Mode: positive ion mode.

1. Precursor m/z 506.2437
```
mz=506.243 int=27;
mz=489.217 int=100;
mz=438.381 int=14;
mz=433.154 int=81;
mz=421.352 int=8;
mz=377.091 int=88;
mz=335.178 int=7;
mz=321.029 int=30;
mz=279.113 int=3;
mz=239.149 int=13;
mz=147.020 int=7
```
Assigned ions: 489.217 C23H39O7P2+, 377.091 C15H23O7P2+. Likely formula C23H38O7P2 ([M+NH4]+, ion C23H42NO7P2+). RT = 125 s.
Candidates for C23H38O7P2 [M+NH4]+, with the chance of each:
0.18 CC(C)(C)c1cc(C(C)(C)C)c(OP2OCC3(CO2)COP(=O)(O)OC3)c(C(C)(C)C)c1 (in silico)
0.82 other

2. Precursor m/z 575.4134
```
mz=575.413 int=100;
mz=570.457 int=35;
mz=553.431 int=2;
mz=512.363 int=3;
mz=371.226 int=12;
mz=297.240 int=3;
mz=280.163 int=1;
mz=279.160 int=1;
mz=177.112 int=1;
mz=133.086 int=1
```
Best ion formula, uncertain: C29H60NaO9+. Another ion of the same compound would help confirm this. RT = 114 s

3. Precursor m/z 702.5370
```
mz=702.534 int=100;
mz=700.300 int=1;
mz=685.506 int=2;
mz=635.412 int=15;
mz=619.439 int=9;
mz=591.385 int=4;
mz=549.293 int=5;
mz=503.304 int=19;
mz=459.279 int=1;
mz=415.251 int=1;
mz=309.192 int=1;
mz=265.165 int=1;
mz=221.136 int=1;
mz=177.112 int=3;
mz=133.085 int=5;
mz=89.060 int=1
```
Main product ions: 503.304 C22H47O12+, 133.085 C6H13O3+. Best ion formula, uncertain: C35H76NO12+. RT = 112 s

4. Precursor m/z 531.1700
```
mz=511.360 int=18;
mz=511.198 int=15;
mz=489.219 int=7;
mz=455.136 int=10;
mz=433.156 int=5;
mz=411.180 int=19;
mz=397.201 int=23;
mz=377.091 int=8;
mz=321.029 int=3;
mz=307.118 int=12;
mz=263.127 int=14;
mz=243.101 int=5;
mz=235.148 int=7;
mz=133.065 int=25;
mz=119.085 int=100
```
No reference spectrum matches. Ranked ion formulas (unconfirmed): C27H33O7P2+ (84% of fragment height). Low-mass fragments fit 119.085 C9H11+. RT = 126 s

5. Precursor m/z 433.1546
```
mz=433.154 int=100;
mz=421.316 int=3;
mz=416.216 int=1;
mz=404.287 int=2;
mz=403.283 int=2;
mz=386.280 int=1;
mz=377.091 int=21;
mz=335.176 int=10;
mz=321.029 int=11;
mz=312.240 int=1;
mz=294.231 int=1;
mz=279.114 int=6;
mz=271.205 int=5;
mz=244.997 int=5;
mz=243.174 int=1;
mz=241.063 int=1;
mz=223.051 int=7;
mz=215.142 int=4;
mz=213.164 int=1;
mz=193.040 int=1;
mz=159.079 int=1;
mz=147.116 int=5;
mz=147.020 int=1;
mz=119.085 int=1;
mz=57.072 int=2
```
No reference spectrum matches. Ranked ion formulas (unconfirmed): C24H27NaO4P+ (76% of fragment height). Precursor loses C4H8 to 377.091, H3PO4 to 335.176. Low-mass fragments fit 147.116 C11H15+. RT = 123 s

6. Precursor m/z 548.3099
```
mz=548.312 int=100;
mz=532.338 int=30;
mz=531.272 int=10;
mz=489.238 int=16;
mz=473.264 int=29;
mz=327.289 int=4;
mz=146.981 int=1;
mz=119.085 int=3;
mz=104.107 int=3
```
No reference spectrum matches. Formula: undetermined. Low-mass fragments fit 119.085 C9H11+, 104.107 C5H14NO+. RT = 116 s

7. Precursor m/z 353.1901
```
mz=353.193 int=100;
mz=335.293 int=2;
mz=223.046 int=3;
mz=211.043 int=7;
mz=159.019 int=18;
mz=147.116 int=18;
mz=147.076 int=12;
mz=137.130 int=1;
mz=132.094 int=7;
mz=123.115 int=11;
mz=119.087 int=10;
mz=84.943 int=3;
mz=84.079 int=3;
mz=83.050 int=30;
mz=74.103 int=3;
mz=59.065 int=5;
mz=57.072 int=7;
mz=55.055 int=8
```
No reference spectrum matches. Formula: undetermined. Low-mass fragments fit 147.076 C5H11N2O3+, 83.050 C5H7O+. RT = 125 s

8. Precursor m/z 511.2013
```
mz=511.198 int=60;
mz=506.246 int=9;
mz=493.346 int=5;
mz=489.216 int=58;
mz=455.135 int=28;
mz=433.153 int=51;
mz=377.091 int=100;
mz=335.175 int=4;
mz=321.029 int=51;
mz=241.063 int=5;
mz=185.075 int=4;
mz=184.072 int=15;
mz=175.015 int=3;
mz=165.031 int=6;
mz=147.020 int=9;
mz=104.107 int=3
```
Likely formula C23H38O7P2 ([M+Na]+, ion C23H38NaO7P2+). Another ion of the same compound would help confirm this. RT = 126 s

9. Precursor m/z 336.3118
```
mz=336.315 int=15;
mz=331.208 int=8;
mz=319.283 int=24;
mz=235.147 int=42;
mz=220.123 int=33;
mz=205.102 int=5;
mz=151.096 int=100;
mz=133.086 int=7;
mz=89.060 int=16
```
Fragment formulas: 319.283 C18H39O4+, 151.096 C6H15O4+. Likely Triethylene Glycol Monododecyl Ether, CCCCCCCCCCCCOCCOCCOCCO or a close isomer (C18H38O4, [M+NH4]+). Likely class: Organooxygen compounds. RT = 110 s.
Candidates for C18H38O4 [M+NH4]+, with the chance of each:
0.75 Triethylene Glycol Monododecyl Ether, CCCCCCCCCCCCOCCOCCOCCO
0.03 2-[2-[2-(10-methylundecoxy)ethoxy]ethoxy]ethanol, CC(C)CCCCCCCCCOCCOCCOCCO
0.22 other

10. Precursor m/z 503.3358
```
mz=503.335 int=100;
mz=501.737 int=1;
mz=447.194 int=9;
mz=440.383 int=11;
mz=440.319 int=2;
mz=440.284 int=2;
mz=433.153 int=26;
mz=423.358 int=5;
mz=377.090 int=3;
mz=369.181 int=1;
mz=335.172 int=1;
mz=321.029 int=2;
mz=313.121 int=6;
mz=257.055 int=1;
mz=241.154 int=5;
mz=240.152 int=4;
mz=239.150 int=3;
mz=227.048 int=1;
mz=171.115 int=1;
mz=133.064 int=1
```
Composition C28H48NaO6+; not identified further. A better scan would help confirm this. RT = 124 s

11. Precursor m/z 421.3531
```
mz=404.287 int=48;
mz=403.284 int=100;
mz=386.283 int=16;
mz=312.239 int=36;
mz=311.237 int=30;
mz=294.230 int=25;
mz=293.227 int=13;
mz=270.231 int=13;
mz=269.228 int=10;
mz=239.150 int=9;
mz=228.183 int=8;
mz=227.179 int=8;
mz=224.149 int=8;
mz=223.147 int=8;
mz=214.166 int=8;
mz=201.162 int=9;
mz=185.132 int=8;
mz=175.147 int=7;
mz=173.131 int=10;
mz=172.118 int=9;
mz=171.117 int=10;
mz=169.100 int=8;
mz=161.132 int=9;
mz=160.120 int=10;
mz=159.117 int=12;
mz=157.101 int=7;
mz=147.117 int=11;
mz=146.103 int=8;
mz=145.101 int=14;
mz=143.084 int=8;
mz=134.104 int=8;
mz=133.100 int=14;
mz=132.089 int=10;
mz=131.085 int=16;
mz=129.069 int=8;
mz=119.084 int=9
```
Best ion formula, uncertain: C23H49O6+. A better scan would help confirm this. Some main peaks are unassigned, so the spectrum may be mixed. RT = 123 s

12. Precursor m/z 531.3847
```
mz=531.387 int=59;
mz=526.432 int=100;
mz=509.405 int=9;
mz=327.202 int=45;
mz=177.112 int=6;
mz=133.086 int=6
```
Composition C27H56NaO8+; not identified further. Another ion of the same compound would help confirm this. RT = 115 s

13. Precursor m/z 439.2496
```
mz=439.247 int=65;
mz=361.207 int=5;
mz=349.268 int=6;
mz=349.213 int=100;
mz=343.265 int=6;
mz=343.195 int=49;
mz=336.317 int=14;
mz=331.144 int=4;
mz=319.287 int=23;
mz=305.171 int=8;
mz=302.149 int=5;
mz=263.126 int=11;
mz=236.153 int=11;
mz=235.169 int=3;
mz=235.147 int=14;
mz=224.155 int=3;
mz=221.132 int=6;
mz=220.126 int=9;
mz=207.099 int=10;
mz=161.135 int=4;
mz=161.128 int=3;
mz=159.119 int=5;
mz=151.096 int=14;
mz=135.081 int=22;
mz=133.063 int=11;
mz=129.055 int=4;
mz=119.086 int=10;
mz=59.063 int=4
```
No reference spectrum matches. Formula: undetermined. Low-mass fragments fit 135.081 C9H11O+, 119.086 C9H11+. RT = 110 s

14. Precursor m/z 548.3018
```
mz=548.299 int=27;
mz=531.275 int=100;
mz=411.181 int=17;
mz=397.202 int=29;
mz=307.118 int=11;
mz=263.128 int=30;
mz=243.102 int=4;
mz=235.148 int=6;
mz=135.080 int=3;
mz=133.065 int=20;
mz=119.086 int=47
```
Likely formula C33H38O6 ([M+NH4]+, ion C33H42NO6+). RT = 126 s

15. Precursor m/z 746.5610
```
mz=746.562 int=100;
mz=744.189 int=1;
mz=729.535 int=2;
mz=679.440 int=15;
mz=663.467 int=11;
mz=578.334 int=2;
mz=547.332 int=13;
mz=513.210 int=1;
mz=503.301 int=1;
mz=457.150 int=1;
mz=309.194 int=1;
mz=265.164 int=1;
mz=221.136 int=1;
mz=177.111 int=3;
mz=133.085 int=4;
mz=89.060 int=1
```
Fragment formulas: 729.535 C37H77O13+, 547.332 C24H51O13+, 177.111 C8H17O4+, 133.085 C6H13O3+. Best ion formula, uncertain: C37H80NO13+. RT = 109 s

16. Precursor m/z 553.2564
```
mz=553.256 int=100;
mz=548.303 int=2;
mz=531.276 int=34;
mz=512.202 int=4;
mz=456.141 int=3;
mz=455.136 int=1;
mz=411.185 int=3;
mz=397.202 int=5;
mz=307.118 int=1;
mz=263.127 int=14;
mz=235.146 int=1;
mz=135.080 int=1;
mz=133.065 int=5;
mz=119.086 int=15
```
Likely formula C33H38O6 ([M+Na]+, ion C33H38NaO6+). Another ion of the same compound would help confirm this. RT = 126 s

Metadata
Organism or sample type: Mus musculus
Method: QTOF positive mode
Material: retinal tissue
Sex: female
Time: 1 year old
Study: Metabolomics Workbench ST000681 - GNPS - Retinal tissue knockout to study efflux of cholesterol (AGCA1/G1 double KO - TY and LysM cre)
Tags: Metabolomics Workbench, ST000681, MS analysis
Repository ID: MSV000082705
